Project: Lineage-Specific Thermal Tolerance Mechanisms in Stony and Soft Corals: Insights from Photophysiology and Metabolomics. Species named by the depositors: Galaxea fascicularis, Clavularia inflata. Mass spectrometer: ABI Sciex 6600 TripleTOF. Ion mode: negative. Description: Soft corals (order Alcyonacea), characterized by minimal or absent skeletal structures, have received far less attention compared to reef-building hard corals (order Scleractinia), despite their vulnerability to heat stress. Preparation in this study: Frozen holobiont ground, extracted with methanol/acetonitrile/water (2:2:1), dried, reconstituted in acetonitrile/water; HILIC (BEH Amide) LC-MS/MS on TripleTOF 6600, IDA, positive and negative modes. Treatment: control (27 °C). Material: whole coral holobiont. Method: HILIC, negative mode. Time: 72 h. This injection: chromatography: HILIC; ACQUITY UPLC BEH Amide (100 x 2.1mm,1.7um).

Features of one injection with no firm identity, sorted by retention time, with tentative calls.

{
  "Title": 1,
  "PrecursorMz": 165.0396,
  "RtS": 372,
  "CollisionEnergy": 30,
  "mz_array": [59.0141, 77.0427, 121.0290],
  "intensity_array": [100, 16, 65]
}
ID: Composition C5H9O6-; not identified further. The spectrum may be mixed.
Ranked candidates: Xylonic acid, O=C(O)C(O)C(O)C(O)CO as [M-H]- 8% | Xylan,Birch, OC1OC(O)C(O)C(O)C1O as [M-H]- 5% | Glycolaldehyde dimer, OC1COC(O)CO1 as [M+HCOO]- 3% | not listed 84%
Peak assignments: 59.0141 C2H3O2-

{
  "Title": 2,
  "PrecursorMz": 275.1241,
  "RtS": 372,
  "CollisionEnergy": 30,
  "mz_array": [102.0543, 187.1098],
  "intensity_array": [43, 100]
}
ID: Likely formula C11H20N2O6 ([M-H]-, ion C11H19N2O6-). Likely class: Carboxylic acids and derivatives. This scan alone may not settle the call.
Peak assignments: 187.1098 C8H15N2O3-

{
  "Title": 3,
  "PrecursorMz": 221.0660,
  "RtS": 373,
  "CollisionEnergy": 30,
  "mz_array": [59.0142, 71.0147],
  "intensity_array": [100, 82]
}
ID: Best ion formula, uncertain: C8H13O7-. This scan alone may not settle the call.
Peak assignments: 59.0142 C2H3O2- | 71.0147 C3H3O2-

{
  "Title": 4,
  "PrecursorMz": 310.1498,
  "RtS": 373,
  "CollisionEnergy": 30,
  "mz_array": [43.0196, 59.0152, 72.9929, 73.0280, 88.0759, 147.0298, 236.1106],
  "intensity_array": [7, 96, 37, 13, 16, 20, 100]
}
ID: By mass alone: 88.0759 C4H10NO-, 72.9929 C2HO3-, 43.0196 C2H3O-.

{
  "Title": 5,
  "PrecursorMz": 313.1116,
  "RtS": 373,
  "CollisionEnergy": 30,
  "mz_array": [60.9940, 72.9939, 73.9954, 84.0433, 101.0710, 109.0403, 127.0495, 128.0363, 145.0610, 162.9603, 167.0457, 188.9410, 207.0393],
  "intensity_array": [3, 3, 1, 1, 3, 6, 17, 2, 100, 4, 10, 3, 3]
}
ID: Best ion formula, uncertain: C12H17N4O6-.
Peak assignments: 109.0403 C5H5N2O- | 145.0610 C5H9N2O3- | 167.0457 C7H7N2O3-

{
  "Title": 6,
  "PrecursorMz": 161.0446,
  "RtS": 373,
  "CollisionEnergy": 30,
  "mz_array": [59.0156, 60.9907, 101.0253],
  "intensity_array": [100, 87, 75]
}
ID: Best ion formula, uncertain: C6H9O5-. Much of the strong signal is not assigned to this ion.

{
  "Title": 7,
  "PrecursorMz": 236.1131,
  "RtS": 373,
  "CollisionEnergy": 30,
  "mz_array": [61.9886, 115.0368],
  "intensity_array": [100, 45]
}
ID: Best ion formula, uncertain: C9H18NO6-. This scan alone may not settle the call.

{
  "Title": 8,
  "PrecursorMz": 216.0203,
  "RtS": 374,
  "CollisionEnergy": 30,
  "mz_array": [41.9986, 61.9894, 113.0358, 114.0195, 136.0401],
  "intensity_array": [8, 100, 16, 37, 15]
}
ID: No confident match or formula.

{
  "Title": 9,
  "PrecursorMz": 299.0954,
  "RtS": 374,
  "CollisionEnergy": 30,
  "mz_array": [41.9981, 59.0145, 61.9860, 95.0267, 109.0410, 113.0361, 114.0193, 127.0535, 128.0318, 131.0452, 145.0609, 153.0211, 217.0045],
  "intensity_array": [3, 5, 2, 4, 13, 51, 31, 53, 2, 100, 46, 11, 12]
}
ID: By mass alone: 145.0609 C5H9N2O3-, 114.0193 C4H4NO3-, 59.0145 C2H3O2-.

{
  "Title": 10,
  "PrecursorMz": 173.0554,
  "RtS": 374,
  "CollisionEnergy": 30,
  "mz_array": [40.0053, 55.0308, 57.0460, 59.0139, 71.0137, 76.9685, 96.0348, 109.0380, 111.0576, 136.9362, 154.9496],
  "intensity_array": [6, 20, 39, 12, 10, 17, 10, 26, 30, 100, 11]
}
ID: Best ion formula, uncertain: C6H9N2O4-. This ion alone may not settle the call.

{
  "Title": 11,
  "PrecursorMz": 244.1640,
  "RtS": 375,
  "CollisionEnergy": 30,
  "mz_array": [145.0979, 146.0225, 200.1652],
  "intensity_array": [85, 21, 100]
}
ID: Composition C11H22N3O3-; not identified further. This scan alone may not settle the call.

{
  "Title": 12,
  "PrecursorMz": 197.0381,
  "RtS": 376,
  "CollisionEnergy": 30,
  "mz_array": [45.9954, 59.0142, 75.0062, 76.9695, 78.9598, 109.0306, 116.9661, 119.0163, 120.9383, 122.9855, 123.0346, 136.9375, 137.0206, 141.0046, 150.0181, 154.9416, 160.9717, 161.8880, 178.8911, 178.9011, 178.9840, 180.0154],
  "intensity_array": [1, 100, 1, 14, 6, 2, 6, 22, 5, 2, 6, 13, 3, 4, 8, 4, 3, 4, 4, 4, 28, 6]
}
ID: By mass alone: 59.0142 C2H3O2-. Ranked ion formulas (unconfirmed): C9H10O3P- 0.22. The spectrum may be mixed.

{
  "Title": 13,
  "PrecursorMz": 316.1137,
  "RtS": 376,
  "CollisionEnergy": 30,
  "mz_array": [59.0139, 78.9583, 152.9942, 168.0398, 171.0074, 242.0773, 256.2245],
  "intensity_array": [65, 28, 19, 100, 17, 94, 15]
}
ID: Ranked ion formulas (unconfirmed): C12H18N3O7- 0.58. Top candidate: [M-H]- of C12H19N3O7. Under C12H18N3O7-: peaks explained: 242.0773 C9H12N3O5-, 59.0139 C2H3O2-.

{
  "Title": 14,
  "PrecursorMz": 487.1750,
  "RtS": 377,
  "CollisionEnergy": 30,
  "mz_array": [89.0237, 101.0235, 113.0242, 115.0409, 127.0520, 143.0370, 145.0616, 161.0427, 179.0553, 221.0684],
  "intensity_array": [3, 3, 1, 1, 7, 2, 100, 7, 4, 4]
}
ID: Ranked ion formulas (unconfirmed): C21H31N2O9S- 0.22.

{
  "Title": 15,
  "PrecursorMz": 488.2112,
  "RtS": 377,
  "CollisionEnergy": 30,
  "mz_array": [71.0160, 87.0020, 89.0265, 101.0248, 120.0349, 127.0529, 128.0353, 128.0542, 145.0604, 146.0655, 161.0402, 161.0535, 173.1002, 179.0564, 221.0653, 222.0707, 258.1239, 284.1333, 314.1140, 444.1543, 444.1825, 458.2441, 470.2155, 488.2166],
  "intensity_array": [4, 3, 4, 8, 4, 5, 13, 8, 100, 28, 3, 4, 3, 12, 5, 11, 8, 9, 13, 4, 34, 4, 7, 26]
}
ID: By mass alone: 128.0353 C5H6NO3-, 101.0248 C4H5O3-.

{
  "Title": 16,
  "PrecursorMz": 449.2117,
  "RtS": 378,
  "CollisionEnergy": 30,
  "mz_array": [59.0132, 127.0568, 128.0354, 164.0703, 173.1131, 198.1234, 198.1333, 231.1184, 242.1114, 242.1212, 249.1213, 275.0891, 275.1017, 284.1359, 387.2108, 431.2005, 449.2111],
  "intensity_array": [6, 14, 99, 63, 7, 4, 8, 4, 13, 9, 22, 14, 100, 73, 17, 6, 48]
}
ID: By mass alone: 128.0354 C5H6NO3-, 59.0132 C2H3O2-.

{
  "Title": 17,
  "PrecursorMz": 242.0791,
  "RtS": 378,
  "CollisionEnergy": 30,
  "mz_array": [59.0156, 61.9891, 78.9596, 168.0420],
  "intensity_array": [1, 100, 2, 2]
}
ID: Composition C7H17NO6P-; not identified further. Likely class: Organic phosphoric acids and derivatives. This scan alone may not settle the call.

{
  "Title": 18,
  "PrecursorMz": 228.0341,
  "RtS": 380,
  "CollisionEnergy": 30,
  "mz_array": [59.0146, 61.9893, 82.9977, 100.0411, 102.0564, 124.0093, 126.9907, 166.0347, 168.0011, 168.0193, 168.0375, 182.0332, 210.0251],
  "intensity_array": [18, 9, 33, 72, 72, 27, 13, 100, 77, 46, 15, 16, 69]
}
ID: Losses from the precursor: H2O to 210.0251. By mass alone: 102.0564 C4H8NO2-, 100.0411 C4H6NO2-, 59.0146 C2H3O2-.

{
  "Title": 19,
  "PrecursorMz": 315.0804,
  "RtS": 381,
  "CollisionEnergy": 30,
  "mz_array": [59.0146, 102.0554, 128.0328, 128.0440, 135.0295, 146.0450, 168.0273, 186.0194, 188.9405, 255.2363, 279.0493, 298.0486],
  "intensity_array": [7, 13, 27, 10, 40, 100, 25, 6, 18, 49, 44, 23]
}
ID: By mass alone: 102.0554 C4H8NO2-, 59.0146 C2H3O2-.
